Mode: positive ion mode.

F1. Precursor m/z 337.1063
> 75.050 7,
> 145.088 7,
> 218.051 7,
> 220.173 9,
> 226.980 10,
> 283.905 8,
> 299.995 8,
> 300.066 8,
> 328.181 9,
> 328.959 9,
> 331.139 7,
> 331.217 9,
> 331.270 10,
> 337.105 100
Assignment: Best ion formula, uncertain: C18H18NaO5+. Another ion of the same compound would help confirm this. Eluted at 34 s.

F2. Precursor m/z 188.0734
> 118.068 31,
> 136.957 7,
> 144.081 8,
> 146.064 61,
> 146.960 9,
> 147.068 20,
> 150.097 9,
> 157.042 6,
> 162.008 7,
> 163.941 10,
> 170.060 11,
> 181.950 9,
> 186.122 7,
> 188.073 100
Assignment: Best ion formula, uncertain: C8H14NO2S+. This scan alone may not settle the call. Eluted at 56 s.

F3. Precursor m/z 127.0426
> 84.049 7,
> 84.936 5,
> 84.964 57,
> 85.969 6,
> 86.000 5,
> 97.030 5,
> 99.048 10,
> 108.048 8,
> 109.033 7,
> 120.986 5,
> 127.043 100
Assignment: Losses from the precursor: CO to 99.048. Formula: undetermined. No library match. Eluted at 37 s.

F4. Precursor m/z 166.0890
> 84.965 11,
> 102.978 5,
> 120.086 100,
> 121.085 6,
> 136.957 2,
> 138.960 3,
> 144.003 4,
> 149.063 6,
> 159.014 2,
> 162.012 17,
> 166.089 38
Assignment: Best ion formula, uncertain: C6H16NO2S+. This scan alone may not settle the call. Eluted at 33 s.

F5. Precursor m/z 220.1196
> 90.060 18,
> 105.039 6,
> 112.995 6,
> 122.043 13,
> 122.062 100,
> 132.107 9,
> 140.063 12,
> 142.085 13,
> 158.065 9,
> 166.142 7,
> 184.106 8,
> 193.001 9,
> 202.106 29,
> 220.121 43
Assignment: Best ion formula, uncertain: C9H18NO5+. This scan alone may not settle the call. Much of the strong signal is not assigned to this ion. Eluted at 33 s.

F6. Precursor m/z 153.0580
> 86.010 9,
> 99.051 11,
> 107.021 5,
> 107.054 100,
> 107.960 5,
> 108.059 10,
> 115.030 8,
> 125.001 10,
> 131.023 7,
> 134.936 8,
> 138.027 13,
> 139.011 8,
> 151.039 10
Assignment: Best ion formula, uncertain: C5H13O3S+. Eluted at 85 s.

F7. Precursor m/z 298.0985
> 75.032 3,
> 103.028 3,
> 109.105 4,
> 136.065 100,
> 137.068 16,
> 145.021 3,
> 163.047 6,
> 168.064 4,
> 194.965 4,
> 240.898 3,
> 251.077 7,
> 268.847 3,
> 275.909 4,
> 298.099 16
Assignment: [M+H]+ of C11H15N5O3S; best candidate, uncertain: 5'-methylthioadenosine, CSCC1OC(n2cnc3c(N)ncnc32)C(O)C1O. Class: 5'-deoxyribonucleosides. Eluted at 61 s.
Chance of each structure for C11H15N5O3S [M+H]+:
5'-methylthioadenosine, CSCC1OC(n2cnc3c(N)ncnc32)C(O)C1O (0.56)
CSC1C(O)C(CO)OC1n1cnc2c(N)ncnc21 (0.06)
CC1(n2cnc3c(N)ncnc32)OC(CO)C(O)C1S (0.04)
not listed (0.34)

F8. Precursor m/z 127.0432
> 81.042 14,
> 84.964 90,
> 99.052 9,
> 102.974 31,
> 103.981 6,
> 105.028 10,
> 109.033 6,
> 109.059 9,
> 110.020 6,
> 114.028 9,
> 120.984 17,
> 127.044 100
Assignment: Likely inorganic or metal-containing ion. Eluted at 76 s.

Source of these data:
Species: Homo sapiens
Mass spectrometer: impact
Study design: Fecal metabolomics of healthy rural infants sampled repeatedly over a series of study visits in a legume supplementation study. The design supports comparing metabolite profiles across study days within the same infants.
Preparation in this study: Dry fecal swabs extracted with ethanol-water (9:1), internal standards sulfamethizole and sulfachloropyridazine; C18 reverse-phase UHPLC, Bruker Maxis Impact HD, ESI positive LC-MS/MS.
Material: feces
Extract: ethanol-water (9:1)
Time: day 24
Clinical group: healthy
Method: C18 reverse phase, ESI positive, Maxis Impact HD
Title: Malawi Legume Study
